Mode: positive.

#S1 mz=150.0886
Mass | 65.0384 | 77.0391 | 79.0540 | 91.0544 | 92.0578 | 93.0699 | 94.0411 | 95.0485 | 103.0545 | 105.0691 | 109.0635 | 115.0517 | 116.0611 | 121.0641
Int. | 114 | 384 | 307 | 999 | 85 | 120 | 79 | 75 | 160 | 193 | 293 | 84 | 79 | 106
Best ion formula, uncertain: C9H12NO+. Confidence 0.69. RT 652 s.
Fragment ions: 121.0641: C8H9O+ (loss of CH3N) | 109.0635: C7H9O+ (loss of C2H3N) | 105.0691: C8H9+ (loss of CH3NO) | 103.0545: C8H7+ (loss of CH5NO) | 95.0485: C6H7O+ (loss of C3H5N) | 93.0699: C7H9+ (loss of C2H3NO) | 91.0544: C7H7+ (loss of C2H5NO) | 79.0540: C6H7+ (loss of C3H5NO) | 77.0391: C6H5+ (loss of C3H7NO) | 65.0384: C5H5+ (loss of C4H7NO)

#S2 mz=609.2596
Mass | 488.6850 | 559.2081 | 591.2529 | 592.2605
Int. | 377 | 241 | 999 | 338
Best ion formula, uncertain: C32H42NaO10+. This scan alone may not settle the call. Confidence 0.73. RT 1240 s.
Fragment ions: 591.2529: C32H40NaO9+ (loss of H2O)

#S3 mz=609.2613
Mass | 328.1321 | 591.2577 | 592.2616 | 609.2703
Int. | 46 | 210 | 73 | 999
Best ion formula, uncertain: C32H42NaO10+. This scan alone may not settle the call. Confidence 0.78. RT 1239 s.
Fragment ions: 609.2703: C32H42NaO10+ (precursor) | 591.2577: C32H40NaO9+ (loss of H2O)

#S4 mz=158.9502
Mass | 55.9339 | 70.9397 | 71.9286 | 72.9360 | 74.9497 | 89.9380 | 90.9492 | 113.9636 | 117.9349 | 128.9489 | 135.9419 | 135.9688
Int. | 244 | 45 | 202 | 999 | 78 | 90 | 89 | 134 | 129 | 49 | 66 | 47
Reads as inorganic or metal-containing ion. Confidence 0.80. RT 1669 s.

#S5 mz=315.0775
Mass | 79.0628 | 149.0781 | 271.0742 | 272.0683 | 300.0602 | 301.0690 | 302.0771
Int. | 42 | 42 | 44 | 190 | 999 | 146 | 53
Reads as metal adduct ion. Confidence 0.62. RT 733 s.

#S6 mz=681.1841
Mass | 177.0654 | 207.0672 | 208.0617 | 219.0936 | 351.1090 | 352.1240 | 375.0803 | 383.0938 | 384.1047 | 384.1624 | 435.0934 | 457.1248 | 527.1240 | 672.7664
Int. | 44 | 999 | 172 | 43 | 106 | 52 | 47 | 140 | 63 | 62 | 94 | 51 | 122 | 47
Best ion formula, uncertain: C34H33O15+. Another ion of the same compound would help confirm this. Confidence 0.70. RT 494 s.
Fragment ions: 527.1240: C26H23O12+ | 457.1248: C27H21O7+ | 435.0934: C20H19O11+ | 375.0803: C11H19O14+ | 207.0672: C11H11O4+

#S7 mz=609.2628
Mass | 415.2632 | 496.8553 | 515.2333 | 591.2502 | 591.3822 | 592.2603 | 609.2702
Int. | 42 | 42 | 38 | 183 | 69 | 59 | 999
Best ion formula, uncertain: C32H42NaO10+. This scan alone may not settle the call. Confidence 0.76. RT 1239 s.
Fragment ions: 609.2702: C32H42NaO10+ (precursor) | 591.2502: C32H40NaO9+ (loss of H2O)

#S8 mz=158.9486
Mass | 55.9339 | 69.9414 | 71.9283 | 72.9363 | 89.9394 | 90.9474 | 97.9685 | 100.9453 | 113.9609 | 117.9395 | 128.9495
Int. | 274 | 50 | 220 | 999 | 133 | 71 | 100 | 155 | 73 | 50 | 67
Reads as inorganic or metal-containing ion. Confidence 0.80. RT 1677 s.

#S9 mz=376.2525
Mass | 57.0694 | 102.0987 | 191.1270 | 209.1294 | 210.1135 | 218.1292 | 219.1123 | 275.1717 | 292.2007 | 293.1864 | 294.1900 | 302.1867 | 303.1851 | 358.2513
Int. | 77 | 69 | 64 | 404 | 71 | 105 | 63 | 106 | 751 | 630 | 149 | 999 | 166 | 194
Best ion formula, uncertain: C21H34N3O3+. Confidence 0.63. RT 774 s.
Fragment ions: 358.2513: C21H32N3O2+ (loss of H2O) | 302.1867: C17H24N3O2+ (loss of C4H10O) | 292.2007: C16H26N3O2+ (loss of C5H8O) | 219.1123: C12H15N2O2+ | 218.1292: C12H16N3O+ | 210.1135: C11H16NO3+ | 209.1294: C11H17N2O2+ | 57.0694: C4H9+
Ranked candidates for C21H33N3O3 [M+H]+: CC(C)(C)C(=O)Nc1cc(NC(=O)C(C)(C)C)cc(NC(=O)C(C)(C)C)c1, p=43% | CC(C)CC(=O)Nc1cc(NC(=O)C(C)(C)C)cc(NC(=O)C(C)(C)C)c1, p=4% | something else, p=53%

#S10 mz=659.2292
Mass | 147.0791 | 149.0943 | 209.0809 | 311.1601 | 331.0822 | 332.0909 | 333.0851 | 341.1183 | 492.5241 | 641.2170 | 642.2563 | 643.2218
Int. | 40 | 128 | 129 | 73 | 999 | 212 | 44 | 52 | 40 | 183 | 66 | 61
Likely formula C33H38O14 ([M+H]+, ion C33H39O14+). This scan alone may not settle the call. Confidence 0.74. RT 550 s.
Fragment ions: 641.2170: C33H37O13+ (loss of H2O) | 341.1183: C23H17O3+ | 331.0822: C17H15O7+ | 209.0809: C11H13O4+ | 149.0943: C10H13O+ | 147.0791: C10H11O+

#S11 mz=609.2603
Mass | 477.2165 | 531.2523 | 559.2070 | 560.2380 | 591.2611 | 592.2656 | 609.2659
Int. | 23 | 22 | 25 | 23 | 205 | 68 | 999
Best ion formula, uncertain: C32H42NaO10+. This scan alone may not settle the call. Confidence 0.68. RT 1241 s.
Fragment ions: 609.2659: C32H42NaO10+ (precursor) | 591.2611: C32H40NaO9+ (loss of H2O) | 477.2165: C25H33O9+

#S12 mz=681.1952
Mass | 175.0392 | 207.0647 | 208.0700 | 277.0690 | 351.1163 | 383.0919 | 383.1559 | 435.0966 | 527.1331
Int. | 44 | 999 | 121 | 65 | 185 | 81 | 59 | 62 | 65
Best ion formula, uncertain: C31H37O17+. This scan alone may not settle the call. Confidence 0.72. RT 492 s.
Fragment ions: 527.1331: C23H27O14+ | 383.1559: C15H27O11+ | 277.0690: C14H13O6+ | 207.0647: C11H11O4+ | 175.0392: C10H7O3+

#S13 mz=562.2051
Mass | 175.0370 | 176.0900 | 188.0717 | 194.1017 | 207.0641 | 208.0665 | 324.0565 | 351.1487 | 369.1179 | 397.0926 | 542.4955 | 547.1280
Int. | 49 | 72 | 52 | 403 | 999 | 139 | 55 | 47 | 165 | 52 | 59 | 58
Best ion formula, uncertain: C24H36NO14+. This scan alone may not settle the call. Confidence 0.72. RT 270 s.
Fragment ions: 397.0926: C14H21O13+ | 369.1179: C17H21O9+ | 324.0565: C10H14NO11+ | 207.0641: C11H11O4+ | 194.1017: C7H16NO5+ | 188.0717: C11H10NO2+ | 176.0900: C7H14NO4+ | 175.0370: C10H7O3+

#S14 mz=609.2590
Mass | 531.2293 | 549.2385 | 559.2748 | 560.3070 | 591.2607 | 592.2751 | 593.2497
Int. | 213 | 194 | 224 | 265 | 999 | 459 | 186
Best ion formula, uncertain: C32H42NaO10+. This scan alone may not settle the call. RT 1242 s.

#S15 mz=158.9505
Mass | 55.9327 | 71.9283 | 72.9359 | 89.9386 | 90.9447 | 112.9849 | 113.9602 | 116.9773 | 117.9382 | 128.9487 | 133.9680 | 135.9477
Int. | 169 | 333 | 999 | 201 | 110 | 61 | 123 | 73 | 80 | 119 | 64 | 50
Reads as inorganic or metal-containing ion. Confidence 0.80. RT 1670 s.

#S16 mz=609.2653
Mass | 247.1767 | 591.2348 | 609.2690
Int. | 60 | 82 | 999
Best ion formula, uncertain: C32H42NaO10+. This scan alone may not settle the call. RT 1238 s.

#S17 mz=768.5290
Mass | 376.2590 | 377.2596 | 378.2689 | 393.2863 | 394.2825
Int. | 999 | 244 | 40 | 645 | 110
Best ion formula, uncertain: C42H70N7O6+. Another ion of the same compound would help confirm this. Confidence 0.60. RT 771 s.

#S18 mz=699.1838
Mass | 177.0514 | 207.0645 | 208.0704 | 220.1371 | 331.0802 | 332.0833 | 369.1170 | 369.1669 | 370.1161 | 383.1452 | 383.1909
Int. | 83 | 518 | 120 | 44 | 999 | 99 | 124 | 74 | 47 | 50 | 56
[M+H]+ of C34H34O16; a weak lead is tricin 7-O-[sinapoyl]-glucoside, COc1cc(C=CC(=O)OCC2OC(Oc3cc(O)c4c(=O)cc(-c5cc(OC)c(O)c(OC)c5)oc4c3)C(O)C(O)C2O)cc(OC)c1O or something close to it. This scan alone may not settle the call. Confidence 0.56. RT 496 s.
Fragment ions: 369.1170: C17H21O9+ | 331.0802: C17H15O7+ | 207.0645: C11H11O4+
Ranked candidates for C34H34O16 [M+H]+: tricin 7-O-[sinapoyl]-glucoside, COc1cc(C=CC(=O)OCC2OC(Oc3cc(O)c4c(=O)cc(-c5cc(OC)c(O)c(OC)c5)oc4c3)C(O)C(O)C2O)cc(OC)c1O, p=56% | something else, p=44%

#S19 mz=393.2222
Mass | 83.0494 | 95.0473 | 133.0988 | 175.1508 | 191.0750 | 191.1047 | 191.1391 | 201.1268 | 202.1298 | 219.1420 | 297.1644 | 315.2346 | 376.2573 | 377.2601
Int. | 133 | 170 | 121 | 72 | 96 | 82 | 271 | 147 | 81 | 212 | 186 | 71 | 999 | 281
Best ion formula, uncertain: C22H33O6+. This scan alone may not settle the call. Some main peaks are unassigned, so the spectrum may be mixed. RT 792 s.

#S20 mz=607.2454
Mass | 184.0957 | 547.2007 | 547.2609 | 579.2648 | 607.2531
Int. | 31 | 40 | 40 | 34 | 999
Best ion formula, uncertain: C32H40NaO10+. This scan alone may not settle the call. RT 1148 s.

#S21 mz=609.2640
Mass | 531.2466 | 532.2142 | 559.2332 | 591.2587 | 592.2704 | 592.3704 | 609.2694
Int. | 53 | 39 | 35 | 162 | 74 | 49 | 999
Best ion formula, uncertain: C32H42NaO10+. This scan alone may not settle the call. Confidence 0.77. RT 1240 s.
Fragment ions: 609.2694: C32H42NaO10+ (precursor) | 591.2587: C32H40NaO9+ (loss of H2O)

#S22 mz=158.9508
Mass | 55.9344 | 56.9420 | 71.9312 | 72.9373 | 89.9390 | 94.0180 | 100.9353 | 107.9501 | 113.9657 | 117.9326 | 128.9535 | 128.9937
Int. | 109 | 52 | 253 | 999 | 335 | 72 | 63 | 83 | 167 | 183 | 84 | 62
Reads as inorganic or metal-containing ion. Confidence 0.80. RT 1671 s.

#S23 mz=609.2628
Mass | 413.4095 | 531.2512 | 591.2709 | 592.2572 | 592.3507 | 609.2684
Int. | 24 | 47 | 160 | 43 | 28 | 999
Best ion formula, uncertain: C32H42NaO10+. This scan alone may not settle the call. RT 1240 s.

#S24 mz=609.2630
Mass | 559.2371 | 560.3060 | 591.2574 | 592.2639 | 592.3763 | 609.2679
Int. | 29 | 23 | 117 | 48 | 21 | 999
Best ion formula, uncertain: C32H42NaO10+. This scan alone may not settle the call. Confidence 0.76. RT 1241 s.
Fragment ions: 609.2679: C32H42NaO10+ (precursor) | 591.2574: C32H40NaO9+ (loss of H2O)

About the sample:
Organism or sample type: Eremophila campanulata
Acquired on: micrOTOF-Q II
Preparation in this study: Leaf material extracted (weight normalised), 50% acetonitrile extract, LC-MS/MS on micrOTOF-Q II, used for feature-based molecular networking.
Run details: setting: eremean; material: leaf extract; phylogenetic clade: h10
Project: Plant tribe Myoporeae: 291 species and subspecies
